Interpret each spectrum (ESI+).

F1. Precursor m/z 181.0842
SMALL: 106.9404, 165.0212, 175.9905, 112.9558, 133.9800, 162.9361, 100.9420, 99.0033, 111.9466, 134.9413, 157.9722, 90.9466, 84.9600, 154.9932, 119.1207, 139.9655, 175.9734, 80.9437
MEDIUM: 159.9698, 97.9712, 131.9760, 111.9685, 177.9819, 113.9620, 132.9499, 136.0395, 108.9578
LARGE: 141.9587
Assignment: Likely inorganic or metal-containing ion. Retention 108 s.

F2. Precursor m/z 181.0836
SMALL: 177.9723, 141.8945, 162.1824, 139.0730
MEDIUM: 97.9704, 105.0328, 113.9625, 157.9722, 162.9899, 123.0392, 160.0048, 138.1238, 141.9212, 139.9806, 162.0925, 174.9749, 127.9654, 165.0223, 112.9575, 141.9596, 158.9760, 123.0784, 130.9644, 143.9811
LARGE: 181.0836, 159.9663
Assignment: Likely inorganic or metal-containing ion. A better scan would help confirm this. Retention 140 s.

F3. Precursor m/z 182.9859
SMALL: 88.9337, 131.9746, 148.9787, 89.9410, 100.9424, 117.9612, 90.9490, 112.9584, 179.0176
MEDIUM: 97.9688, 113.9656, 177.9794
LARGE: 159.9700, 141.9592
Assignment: Likely inorganic or metal-containing ion. Retention 95 s.

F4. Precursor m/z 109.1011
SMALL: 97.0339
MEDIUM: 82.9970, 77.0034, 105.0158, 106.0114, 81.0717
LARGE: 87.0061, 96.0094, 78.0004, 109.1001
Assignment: Best ion formula, uncertain: C8H13+. This spectrum alone may not be enough to confirm it. Much of the strong signal is not assigned to this ion. Retention 111 s.

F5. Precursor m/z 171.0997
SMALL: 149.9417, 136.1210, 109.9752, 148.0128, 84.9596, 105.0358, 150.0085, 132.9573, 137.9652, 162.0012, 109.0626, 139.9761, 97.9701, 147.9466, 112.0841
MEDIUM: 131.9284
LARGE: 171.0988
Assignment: Ion formula C7H16NaO3+; adduct and structure open. This ion alone may not settle the call. Retention 142 s.

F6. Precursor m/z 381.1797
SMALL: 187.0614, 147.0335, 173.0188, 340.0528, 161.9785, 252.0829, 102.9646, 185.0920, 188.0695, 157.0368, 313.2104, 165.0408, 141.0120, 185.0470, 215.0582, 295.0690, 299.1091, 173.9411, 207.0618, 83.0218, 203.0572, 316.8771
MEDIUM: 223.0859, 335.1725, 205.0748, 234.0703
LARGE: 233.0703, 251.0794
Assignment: Neutral losses: CH2O2 to 335.1725. Formula candidates: C14H29N4O6S+, score 0.11. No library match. Retention 152 s.

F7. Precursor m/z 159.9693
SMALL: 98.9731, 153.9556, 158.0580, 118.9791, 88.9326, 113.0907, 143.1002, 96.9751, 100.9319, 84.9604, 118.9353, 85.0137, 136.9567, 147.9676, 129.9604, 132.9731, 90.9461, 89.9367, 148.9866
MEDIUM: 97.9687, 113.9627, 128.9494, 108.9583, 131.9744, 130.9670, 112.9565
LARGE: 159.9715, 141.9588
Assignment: Neutral losses: H2O to 141.9588, CO to 131.9744, CH2O2 to 113.9627. No formula scored well. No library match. Retention 93 s.

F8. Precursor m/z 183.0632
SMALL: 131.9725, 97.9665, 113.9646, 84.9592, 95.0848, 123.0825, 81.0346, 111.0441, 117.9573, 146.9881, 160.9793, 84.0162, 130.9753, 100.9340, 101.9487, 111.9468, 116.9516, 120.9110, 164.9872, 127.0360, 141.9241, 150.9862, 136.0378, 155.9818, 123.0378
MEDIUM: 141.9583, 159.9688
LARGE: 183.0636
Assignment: Likely inorganic or metal-containing ion. A better scan would help confirm this. Retention 191 s.

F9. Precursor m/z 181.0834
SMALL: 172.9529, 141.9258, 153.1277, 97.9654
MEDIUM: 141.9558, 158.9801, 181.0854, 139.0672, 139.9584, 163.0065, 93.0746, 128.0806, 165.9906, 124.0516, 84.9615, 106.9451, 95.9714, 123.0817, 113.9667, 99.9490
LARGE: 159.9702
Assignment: Likely inorganic or metal-containing ion. A better scan would help confirm this. Retention 169 s.

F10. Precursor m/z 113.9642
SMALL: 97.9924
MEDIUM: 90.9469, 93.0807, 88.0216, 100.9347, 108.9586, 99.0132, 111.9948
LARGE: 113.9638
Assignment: Reads as iron adduct ion (FeC2H4NO+). A better scan would help confirm this. Retention 163 s.

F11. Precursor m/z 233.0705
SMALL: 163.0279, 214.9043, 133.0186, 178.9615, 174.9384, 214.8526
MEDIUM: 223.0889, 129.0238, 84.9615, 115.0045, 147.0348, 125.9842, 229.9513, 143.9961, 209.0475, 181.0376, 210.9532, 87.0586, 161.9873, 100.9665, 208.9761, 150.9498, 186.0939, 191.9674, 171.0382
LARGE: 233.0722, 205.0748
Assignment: Best ion formula, uncertain: C15H9N2O+. Much of the strong signal is not assigned to this ion. Retention 147 s.

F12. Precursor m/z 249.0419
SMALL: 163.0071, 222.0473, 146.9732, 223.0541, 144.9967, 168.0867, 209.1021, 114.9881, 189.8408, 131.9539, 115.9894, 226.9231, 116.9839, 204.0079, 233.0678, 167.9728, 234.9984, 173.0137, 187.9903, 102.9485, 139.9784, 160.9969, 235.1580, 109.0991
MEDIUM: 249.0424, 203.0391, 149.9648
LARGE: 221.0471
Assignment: Ion C12H10ClN2O2+, likely [M+H]+ of C12H9ClN2O2; structure open. A better scan would help confirm this. Retention 152 s.
Peaks: m/z 115.9894 C4H3ClNO+ | m/z 116.9839 C3H2ClN2O+ | m/z 221.0471 C11H10ClN2O+ loss of CO | m/z 249.0424 C12H10ClN2O2+ precursor

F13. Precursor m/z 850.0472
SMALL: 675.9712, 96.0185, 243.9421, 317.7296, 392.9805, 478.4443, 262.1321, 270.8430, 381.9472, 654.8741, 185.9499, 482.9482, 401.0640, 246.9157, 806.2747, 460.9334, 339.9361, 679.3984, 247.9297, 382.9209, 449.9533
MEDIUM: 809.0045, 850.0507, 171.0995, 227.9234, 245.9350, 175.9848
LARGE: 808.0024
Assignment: Neutral losses: C3H6 to 808.0024. Small ions: 96.0185 C3H2N3O+. No formula scored well. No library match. Retention 152 s.

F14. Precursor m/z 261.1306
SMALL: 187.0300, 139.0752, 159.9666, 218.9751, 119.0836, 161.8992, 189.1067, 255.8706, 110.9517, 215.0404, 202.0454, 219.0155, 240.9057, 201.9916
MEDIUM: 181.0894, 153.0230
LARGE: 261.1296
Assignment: Best ion formula, uncertain: C10H22NaO6+. This ion alone may not settle the call. Retention 136 s.

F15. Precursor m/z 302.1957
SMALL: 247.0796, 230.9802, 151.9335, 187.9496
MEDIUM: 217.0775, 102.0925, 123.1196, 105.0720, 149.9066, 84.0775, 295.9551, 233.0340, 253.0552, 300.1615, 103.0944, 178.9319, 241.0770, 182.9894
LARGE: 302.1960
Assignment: Best ion formula, uncertain: C15H28NO5+. A better scan would help confirm this. Much of the strong signal is not assigned to this ion. Retention 129 s.

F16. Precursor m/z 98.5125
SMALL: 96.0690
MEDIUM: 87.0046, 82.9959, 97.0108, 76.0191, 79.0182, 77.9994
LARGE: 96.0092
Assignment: No formula scored well. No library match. Retention 160 s.

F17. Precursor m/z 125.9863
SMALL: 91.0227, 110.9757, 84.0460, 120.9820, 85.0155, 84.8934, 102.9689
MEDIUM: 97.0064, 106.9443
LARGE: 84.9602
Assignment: Likely inorganic or metal-containing ion. A better scan would help confirm this. Retention 95 s.

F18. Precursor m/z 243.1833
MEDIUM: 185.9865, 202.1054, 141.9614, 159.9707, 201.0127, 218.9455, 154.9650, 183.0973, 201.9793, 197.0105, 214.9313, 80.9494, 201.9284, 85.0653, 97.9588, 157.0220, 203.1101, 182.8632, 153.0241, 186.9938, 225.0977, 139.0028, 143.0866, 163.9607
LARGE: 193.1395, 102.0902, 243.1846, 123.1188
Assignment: No formula scored well. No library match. Retention 134 s.

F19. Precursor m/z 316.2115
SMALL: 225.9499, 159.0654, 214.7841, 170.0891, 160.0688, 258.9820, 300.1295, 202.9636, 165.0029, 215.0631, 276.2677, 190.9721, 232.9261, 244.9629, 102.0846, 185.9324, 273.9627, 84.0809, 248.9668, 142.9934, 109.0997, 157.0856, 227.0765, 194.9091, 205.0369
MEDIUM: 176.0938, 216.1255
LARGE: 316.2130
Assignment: Best ion formula, uncertain: C16H30NO5+. A better scan would help confirm this. Retention 144 s.

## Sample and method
Organism: Homo sapiens
Mass spectrometer: maXis 4G
Study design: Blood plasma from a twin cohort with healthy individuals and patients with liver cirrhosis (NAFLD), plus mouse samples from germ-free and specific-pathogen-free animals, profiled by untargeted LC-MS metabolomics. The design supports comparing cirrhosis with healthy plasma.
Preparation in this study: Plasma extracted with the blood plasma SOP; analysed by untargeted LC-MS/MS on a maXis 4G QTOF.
Clinical group: healthy
Material: blood plasma
Data set: Nobel twin study blood plasma
Repository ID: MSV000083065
